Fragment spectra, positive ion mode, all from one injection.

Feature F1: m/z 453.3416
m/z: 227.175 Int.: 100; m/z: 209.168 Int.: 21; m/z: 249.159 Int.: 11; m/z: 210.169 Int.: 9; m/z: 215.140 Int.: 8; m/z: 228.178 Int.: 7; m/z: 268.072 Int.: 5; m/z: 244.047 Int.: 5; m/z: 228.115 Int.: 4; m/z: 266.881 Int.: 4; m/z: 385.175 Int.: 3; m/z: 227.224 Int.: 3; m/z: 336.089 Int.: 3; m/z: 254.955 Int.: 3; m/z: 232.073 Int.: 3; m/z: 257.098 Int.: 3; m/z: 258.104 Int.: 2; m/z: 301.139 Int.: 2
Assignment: Best ion formula, uncertain: C24H45N4O4+. A better scan would help confirm this. Confidence 0.60. Observed at 1.4 min.
Peak formulas, by exact mass: 249.159 C14H21N2O2+ | 227.175 C12H23N2O2+ | 215.140 C10H19N2O3+

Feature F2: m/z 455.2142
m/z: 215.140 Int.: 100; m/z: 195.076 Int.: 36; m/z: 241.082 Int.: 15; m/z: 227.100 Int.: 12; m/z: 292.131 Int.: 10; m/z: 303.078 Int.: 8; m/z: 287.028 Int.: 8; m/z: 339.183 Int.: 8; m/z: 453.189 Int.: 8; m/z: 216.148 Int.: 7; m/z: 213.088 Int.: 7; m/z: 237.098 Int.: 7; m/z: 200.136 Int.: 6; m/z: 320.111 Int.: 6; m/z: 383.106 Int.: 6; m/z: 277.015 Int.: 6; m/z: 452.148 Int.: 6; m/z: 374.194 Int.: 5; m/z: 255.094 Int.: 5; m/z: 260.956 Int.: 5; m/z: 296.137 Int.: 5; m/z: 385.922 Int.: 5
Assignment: Best ion formula, uncertain: C20H31N4O8+. A better scan would help confirm this. Observed at 2.3 min.

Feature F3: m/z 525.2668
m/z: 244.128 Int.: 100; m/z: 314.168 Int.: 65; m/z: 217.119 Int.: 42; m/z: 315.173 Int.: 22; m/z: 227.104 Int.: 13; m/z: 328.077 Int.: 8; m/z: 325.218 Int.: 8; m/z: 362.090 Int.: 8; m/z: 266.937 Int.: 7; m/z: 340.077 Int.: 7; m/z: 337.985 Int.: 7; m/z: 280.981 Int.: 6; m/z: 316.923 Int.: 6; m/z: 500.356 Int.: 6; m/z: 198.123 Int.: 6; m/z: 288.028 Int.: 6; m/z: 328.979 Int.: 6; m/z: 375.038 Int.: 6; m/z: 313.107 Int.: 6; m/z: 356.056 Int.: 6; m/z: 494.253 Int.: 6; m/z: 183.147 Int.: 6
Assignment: Likely formula C23H36N6O8 ([M+H]+, ion C23H37N6O8+). A better scan would help confirm this. Confidence 0.79. Observed at 2.5 min.
Peak formulas, by exact mass: 340.077 C13H14N3O8+ | 328.077 C12H14N3O8+ | 325.218 C11H29N6O5+ | 244.128 C10H18N3O4+ | 198.123 C9H16N3O2+

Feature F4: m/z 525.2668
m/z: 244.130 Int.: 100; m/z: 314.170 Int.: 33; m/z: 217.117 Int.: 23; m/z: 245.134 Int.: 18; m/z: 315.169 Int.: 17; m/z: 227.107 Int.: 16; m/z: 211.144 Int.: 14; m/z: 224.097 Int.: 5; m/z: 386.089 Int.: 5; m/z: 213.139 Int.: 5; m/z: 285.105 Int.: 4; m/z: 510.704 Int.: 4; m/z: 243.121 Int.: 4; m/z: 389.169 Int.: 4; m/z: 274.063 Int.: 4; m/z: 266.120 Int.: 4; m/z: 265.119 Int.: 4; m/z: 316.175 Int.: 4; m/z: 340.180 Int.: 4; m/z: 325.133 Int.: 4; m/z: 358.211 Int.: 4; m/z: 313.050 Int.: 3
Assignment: Likely formula C23H36N6O8 ([M+H]+, ion C23H37N6O8+). A better scan would help confirm this. Confidence 0.84. Observed at 2.7 min.
Peak formulas, by exact mass: 389.169 C20H25N2O6+ | 315.169 C18H23N2O3+ | 314.170 C14H24N3O5+ | 285.105 C7H17N4O8+ | 244.130 C10H18N3O4+ | 227.107 C15H15O2+ | 213.139 C14H17N2+ | 211.144 C11H19N2O2+

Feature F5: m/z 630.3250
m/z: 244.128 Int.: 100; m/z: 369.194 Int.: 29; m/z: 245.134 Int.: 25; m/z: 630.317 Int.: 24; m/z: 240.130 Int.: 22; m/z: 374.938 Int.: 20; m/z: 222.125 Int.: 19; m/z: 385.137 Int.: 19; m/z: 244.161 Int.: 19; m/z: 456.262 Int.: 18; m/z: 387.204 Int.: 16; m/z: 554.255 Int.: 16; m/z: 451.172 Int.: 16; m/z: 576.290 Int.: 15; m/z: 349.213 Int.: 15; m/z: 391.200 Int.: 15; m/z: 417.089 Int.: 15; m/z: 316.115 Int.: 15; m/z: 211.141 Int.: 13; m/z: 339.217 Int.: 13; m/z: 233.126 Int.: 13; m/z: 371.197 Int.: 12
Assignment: Likely formula C30H43N7O8 ([M+H]+, ion C30H44N7O8+). Likely class: Polypeptides. A better scan would help confirm this. Confidence 0.88. Observed at 2.7 min.
Peak formulas, by exact mass: 630.317 precursor | 391.200 C24H27N2O3+ | 385.137 C15H21N4O8+ | 371.197 C21H27N2O4+ | 369.194 C22H27NO4+• | 244.128 C8H16N6O3+• | 240.130 C6H18N5O5+ | 222.125 C13H18O3+• | 211.141 C6H19N4O4+
Ranked candidates for C30H43N7O8 [M+H]+: NCCCCC(NC(=O)C1CCC(=O)N1)C(=O)NC(Cc1ccccc1)C(=O)N1CCCC1C(=O)NC(CCC(N)=O)C(=O)O (in silico) 0.19 | not listed 0.81

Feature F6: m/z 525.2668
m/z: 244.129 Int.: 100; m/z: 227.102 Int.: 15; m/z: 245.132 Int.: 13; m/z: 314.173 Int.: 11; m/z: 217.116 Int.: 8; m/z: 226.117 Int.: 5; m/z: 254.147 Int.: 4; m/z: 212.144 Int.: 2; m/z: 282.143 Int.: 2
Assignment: Likely formula C23H36N6O8 ([M+H]+, ion C23H37N6O8+). Likely class: Polypeptides. Confidence 0.82. Observed at 2.7 min.
Peak formulas, by exact mass: 244.129 C10H18N3O4+ | 227.102 C10H15N2O4+
Ranked candidates for C23H36N6O8 [M+H]+: CC(C)CC(NC(=O)CNC(=O)C1CCC(=O)N1)C(=O)N1CCCC1C(=O)NC(CCC(N)=O)C(=O)O (in silico) 0.06 | CCC(C)C(NC(=O)CNC(=O)C1CCC(=O)N1)C(=O)N1CCCC1C(=O)NC(CCC(N)=O)C(=O)O (in silico) 0.04 | not listed 0.90

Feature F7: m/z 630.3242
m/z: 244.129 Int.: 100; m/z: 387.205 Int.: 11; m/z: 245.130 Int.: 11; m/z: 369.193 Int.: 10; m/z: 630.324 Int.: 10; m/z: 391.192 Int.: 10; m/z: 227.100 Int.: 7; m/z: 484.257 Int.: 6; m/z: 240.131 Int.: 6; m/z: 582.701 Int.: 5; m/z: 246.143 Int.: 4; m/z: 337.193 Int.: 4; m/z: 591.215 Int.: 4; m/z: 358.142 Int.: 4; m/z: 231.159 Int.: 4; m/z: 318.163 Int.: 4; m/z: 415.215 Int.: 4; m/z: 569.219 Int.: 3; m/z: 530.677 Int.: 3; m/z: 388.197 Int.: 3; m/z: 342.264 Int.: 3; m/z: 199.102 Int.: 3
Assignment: Likely formula C30H43N7O8 ([M+H]+, ion C30H44N7O8+). A better scan would help confirm this. Confidence 0.90. Observed at 2.7 min.
Peak formulas, by exact mass: 630.324 precursor | 391.192 C14H27N6O7+ | 240.131 C6H18N5O5+
Ranked candidates for C30H43N7O8 [M+H]+: NCCCCC(NC(=O)C1CCC(=O)N1)C(=O)NC(Cc1ccccc1)C(=O)N1CCCC1C(=O)NC(CCC(N)=O)C(=O)O (in silico) 0.19 | not listed 0.81

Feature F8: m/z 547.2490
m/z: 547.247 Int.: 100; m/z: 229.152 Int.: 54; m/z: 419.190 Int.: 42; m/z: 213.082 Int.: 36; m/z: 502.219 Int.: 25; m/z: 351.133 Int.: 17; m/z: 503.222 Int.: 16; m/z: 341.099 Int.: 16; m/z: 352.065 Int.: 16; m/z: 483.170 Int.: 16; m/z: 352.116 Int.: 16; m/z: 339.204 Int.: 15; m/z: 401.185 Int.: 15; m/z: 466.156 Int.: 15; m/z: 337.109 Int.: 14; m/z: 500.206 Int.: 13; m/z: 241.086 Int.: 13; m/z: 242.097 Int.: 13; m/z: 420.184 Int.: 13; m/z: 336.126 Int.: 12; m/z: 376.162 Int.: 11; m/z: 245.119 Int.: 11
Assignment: Likely formula C23H36N6O8 ([M+Na]+, ion C23H36N6NaO8+). Likely class: Polypeptides. This ion alone may not settle the call. Confidence 0.79. Observed at 2.7 min.
Peak formulas, by exact mass: 547.247 precursor | 420.184 C17H27N5NaO6+ | 352.116 C18H19NNaO5+ | 352.065 C13H12N4O8+• | 351.133 C20H19N2O4+ | 242.097 C18H12N+ | 241.086 C15H13O3+ | 229.152 C9H22N2NaO3+ | 213.082 C4H13N4O6+

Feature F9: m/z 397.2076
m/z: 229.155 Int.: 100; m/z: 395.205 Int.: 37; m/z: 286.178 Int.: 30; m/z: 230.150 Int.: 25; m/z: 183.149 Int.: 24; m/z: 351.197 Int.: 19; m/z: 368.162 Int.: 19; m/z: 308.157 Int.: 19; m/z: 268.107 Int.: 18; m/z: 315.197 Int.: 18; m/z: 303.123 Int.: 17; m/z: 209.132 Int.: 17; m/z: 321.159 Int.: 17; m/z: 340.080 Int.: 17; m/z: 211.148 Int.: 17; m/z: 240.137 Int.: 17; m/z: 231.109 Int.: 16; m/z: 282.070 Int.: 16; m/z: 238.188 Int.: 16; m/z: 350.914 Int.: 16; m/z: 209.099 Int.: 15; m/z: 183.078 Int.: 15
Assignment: Best ion formula, uncertain: C18H29N4O6+. Confidence 0.81. Observed at 2.8 min.
Peak formulas, by exact mass: 268.107 C15H14N3O2+ | 240.137 C16H18NO+ | 231.109 C8H15N4O4+ | 230.150 C10H20N3O3+ | 229.155 C11H21N2O3+ | 211.148 C16H19+ | 209.132 C16H17+ | 183.149 C10H19N2O+ | 183.078 C11H9N3+•

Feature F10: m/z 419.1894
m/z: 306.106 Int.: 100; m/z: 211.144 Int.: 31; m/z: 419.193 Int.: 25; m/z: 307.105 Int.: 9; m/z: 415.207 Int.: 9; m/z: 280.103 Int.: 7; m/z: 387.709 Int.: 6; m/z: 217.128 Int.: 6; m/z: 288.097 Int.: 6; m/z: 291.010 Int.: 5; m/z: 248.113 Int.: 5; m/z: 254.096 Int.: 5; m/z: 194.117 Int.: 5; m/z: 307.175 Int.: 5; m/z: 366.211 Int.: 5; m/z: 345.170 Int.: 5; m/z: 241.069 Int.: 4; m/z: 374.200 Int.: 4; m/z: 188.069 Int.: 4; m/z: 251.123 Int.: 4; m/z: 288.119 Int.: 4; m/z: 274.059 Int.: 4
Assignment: Best ion formula, uncertain: C18H28N4NaO6+. This ion alone may not settle the call. Confidence 0.70. Observed at 2.8 min.
Peak formulas, by exact mass: 419.193 precursor | 307.175 C15H23N4O3+ | 306.106 C12H17N3NaO5+ | 251.123 C9H19N2O6+ | 248.113 C10H18NO6+ | 217.128 C6H18N4NaO3+ | 211.144 C11H19N2O2+ | 194.117 C11H16NO2+

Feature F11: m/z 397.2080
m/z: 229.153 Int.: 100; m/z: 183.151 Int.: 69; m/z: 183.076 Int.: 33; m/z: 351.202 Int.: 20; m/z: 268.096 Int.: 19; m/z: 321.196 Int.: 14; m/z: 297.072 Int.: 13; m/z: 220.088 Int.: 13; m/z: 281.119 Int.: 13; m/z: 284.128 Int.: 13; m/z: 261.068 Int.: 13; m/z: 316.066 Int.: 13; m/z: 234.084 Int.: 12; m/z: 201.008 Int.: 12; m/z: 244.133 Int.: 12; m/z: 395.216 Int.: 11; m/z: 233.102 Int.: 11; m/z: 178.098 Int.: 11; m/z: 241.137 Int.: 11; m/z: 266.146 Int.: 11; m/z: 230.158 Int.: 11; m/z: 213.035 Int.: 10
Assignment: Best ion formula, uncertain: C18H29N4O6+. Observed at 2.8 min.

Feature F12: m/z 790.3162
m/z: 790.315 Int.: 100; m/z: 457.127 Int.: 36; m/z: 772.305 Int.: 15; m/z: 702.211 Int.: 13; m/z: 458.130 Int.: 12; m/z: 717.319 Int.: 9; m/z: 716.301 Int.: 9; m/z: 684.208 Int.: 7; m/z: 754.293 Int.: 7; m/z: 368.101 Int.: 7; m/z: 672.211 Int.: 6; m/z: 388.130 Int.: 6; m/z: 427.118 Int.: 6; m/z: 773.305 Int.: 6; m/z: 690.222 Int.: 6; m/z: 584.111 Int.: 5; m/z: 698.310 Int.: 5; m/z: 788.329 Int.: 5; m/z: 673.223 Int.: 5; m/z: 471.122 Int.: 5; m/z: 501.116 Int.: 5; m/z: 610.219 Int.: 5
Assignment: Neutral losses: H2O to 772.305, 2 H2O to 754.293. Observed at 3.0 min.

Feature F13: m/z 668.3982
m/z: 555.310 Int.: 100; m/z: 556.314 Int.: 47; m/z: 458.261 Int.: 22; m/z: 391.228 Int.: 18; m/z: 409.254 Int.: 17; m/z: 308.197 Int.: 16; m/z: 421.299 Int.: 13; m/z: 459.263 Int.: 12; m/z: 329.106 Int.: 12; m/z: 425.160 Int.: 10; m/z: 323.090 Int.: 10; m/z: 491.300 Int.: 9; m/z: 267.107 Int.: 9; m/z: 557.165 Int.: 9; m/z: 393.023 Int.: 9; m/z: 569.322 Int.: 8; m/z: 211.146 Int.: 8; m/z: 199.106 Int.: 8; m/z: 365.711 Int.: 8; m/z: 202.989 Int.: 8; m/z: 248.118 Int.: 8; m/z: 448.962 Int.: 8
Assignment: Best ion formula, uncertain: C31H54N7O9+. A better scan would help confirm this. Confidence 0.76. Observed at 3.1 min.
Peak formulas, by exact mass: 458.261 C20H36N5O7+ | 391.228 C15H31N6O6+ | 323.090 C19H15O5+ | 308.197 C16H26N3O3+ | 267.107 C10H19O8+ | 248.118 C16H14N3+
Ranked candidates for C31H53N7O9 [M+H]+: CCC(C)C(N)C(=O)N1CCCC1C(=O)N1CCCC1C(=O)NC(CC(C)C)C(=O)NC(C(=O)NC(CCC(N)=O)C(=O)O)C(C)O 0.15 | not listed 0.85

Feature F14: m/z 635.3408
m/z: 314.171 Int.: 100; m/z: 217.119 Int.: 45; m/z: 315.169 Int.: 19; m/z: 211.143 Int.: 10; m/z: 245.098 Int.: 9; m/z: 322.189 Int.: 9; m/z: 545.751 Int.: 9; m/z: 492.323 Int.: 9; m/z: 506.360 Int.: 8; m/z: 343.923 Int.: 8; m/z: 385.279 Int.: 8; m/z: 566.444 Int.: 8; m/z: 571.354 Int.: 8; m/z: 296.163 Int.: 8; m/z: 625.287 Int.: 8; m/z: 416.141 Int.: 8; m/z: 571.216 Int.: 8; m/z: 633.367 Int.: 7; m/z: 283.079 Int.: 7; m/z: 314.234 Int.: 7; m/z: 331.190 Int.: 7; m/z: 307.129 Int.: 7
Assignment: Likely formula C30H46N6O9 ([M+H]+, ion C30H47N6O9+). A better scan would help confirm this. Confidence 0.81. Observed at 3.1 min.
Peak formulas, by exact mass: 416.141 C15H22N5O9+ | 385.279 C19H37N4O4+ | 314.171 C14H24N3O5+ | 217.119 C10H13N6+ | 211.143 C11H19N2O2+
Ranked candidates for C30H46N6O9 [M+H]+: CC(C)CC(NC(=O)C1CCCN1C(=O)C1CCC(=O)N1)C(=O)N1CCCC1C(=O)N1CCCC1C(=O)NC(C(=O)O)C(C)O (in silico) 0.11 | not listed 0.89

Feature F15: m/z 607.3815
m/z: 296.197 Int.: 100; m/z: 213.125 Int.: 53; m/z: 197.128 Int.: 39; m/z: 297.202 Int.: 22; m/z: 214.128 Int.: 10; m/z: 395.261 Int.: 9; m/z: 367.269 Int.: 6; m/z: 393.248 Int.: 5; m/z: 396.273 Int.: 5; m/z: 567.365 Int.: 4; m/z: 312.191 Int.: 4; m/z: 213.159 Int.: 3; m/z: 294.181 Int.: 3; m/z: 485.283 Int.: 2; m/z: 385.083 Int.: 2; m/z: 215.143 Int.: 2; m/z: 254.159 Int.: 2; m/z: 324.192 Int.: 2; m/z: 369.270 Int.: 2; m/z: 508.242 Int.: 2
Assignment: [M+H]+ of C30H50N6O7; a weak lead is CC(C)C(NC(=O)C1CCCN1)C(=O)NC(C(=O)NC(C(=O)N1CCCC1C(=O)N1CCCC1C(=O)O)C(C)C)C(C)C or something close to it. Confidence 0.62. Observed at 3.1 min.
Peak formulas, by exact mass: 396.273 C22H38NO5+ | 395.261 C15H35N6O6+ | 393.248 C20H33N4O4+ | 296.197 C15H26N3O3+ | 197.128 C10H17N2O2+
Ranked candidates for C30H50N6O7 [M+H]+: CC(C)C(NC(=O)C1CCCN1)C(=O)NC(C(=O)NC(C(=O)N1CCCC1C(=O)N1CCCC1C(=O)O)C(C)C)C(C)C 0.62 | CC(C)C(N)C(=O)N1CCCC1C(=O)NC(C(=O)NC(C(=O)N1CCCC1C(=O)N1CCCC1C(=O)O)C(C)C)C(C)C (in silico) 0.04 | not listed 0.34

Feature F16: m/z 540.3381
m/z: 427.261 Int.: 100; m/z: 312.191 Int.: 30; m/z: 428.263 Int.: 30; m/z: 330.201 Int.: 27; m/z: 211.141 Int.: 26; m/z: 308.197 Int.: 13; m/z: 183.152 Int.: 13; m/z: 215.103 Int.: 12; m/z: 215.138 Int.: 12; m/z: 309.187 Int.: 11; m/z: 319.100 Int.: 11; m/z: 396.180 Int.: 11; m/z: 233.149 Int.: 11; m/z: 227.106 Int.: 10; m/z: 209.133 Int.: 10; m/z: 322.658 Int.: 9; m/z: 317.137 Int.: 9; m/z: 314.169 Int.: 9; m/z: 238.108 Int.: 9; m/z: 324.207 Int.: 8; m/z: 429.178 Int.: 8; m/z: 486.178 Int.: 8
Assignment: Best ion formula, uncertain: C26H46N5O7+. Confidence 0.83. Observed at 3.1 min.
Peak formulas, by exact mass: 427.261 C25H35N2O4+ | 330.201 C15H28N3O5+ | 312.191 C15H26N3O4+ | 308.197 C16H26N3O3+ | 233.149 C10H21N2O4+ | 227.106 C15H15O2+ | 215.138 C10H19N2O3+ | 215.103 C9H15N2O4+ | 211.141 C6H19N4O4+ | 209.133 C16H17+
Ranked candidates for C26H45N5O7 [M+H]+: CCC(C)C(N)C(=O)N1CCCC1C(=O)N1CCCC1C(=O)NC(CC(C)C)C(=O)NC(C(=O)O)C(C)O 0.15 | not listed 0.85

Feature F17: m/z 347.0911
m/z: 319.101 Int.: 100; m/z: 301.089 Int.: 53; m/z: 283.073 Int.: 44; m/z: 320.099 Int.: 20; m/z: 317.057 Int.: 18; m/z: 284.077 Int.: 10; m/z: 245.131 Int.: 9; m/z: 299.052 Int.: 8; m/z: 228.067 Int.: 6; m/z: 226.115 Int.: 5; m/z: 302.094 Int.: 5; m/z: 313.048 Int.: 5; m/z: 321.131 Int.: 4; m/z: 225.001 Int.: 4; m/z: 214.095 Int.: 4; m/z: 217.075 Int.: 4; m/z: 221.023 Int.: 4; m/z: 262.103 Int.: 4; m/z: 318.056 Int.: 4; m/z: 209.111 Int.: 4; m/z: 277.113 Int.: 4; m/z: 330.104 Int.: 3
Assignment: Best ion formula, uncertain: C21H15O5+. A better scan would help confirm this. Observed at 3.2 min.

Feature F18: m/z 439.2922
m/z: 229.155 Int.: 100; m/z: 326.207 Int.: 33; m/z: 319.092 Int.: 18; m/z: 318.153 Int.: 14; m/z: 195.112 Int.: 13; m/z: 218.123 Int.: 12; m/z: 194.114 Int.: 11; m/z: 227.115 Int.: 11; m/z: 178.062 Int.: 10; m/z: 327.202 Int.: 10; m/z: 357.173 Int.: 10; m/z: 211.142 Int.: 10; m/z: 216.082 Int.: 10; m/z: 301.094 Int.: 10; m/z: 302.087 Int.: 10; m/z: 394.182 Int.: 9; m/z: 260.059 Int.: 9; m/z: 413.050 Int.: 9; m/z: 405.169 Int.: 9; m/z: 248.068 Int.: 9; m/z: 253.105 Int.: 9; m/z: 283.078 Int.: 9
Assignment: Likely formula C22H38N4O5 ([M+H]+, ion C22H39N4O5+). A better scan would help confirm this. Confidence 0.75. Observed at 3.2 min.
Peak formulas, by exact mass: 327.202 C15H27N4O4+ | 326.207 C16H28N3O4+ | 229.155 C11H21N2O3+ | 195.112 C10H15N2O2+ | 194.114 C6H16N3O4+ | 178.062 C10H10O3+•

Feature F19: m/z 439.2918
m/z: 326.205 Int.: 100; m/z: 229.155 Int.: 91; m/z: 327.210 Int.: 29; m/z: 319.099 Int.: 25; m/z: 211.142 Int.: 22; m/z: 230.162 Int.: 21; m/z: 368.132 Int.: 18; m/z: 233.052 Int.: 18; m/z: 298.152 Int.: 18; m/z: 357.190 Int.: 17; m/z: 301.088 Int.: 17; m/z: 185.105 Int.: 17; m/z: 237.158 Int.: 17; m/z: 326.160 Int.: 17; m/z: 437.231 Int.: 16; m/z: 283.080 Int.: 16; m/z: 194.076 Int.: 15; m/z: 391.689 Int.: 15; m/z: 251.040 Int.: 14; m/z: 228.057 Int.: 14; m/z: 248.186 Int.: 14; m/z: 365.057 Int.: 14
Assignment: Best ion formula, uncertain: C22H39N4O5+. A better scan would help confirm this. Observed at 3.2 min.

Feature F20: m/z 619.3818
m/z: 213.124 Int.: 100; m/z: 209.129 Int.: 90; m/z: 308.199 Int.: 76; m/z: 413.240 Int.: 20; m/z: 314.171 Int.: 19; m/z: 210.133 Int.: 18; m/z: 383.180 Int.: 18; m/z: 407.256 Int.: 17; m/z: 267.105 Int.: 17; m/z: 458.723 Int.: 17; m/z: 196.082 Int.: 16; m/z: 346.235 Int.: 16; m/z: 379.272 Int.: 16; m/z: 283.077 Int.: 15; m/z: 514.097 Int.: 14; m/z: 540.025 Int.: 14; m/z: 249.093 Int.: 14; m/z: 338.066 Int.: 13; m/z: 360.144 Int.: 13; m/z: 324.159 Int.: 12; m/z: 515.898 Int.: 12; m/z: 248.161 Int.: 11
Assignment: Likely formula C31H50N6O7 ([M+H]+, ion C31H51N6O7+). A better scan would help confirm this. Confidence 0.78. Observed at 3.2 min.
Peak formulas, by exact mass: 413.240 C19H33N4O6+ | 383.180 C18H27N2O7+ | 360.144 C19H22NO6+ | 324.159 C20H22NO3+ | 314.171 C14H24N3O5+ | 267.105 C6H15N6O6+ | 249.093 C6H13N6O5+ | 248.161 C10H22N3O4+ | 213.124 C10H17N2O3+ | 209.129 C11H17N2O2+

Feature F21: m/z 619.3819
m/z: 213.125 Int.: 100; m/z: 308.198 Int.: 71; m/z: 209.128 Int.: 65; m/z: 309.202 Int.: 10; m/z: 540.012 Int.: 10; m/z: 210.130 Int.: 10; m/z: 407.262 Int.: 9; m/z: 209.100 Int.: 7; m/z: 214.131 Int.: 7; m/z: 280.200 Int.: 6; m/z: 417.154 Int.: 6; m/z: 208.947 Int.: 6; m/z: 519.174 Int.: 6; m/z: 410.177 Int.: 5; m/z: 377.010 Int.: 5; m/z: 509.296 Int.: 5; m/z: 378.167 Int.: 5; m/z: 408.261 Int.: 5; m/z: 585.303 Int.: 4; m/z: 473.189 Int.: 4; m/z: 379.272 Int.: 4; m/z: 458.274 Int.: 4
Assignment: Likely formula C31H50N6O7 ([M+H]+, ion C31H51N6O7+). Confidence 0.80. Observed at 3.2 min.
Peak formulas, by exact mass: 509.296 C25H41N4O7+ | 458.274 C24H36N5O4+ | 408.261 C20H34N5O4+ | 308.198 C16H26N3O3+ | 213.125 C13H15N3+• | 209.128 C11H17N2O2+

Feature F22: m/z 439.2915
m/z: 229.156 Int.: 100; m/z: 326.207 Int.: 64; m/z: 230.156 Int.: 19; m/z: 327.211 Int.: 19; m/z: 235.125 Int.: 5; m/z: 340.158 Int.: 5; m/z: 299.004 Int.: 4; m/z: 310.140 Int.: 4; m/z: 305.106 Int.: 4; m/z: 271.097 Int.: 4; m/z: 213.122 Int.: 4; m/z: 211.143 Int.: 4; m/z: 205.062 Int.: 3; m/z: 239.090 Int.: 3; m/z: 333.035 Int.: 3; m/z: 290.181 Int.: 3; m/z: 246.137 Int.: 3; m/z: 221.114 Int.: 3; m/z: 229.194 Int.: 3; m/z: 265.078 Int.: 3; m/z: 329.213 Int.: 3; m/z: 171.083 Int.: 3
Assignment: Best ion formula, uncertain: C22H39N4O5+. A better scan would help confirm this. Observed at 3.2 min.

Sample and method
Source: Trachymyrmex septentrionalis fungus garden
Instrument: maXis
Method: C18 reversed phase, ESI, maXis Q-TOF
Extract: dichloromethane/methanol
Material: fungus garden
Data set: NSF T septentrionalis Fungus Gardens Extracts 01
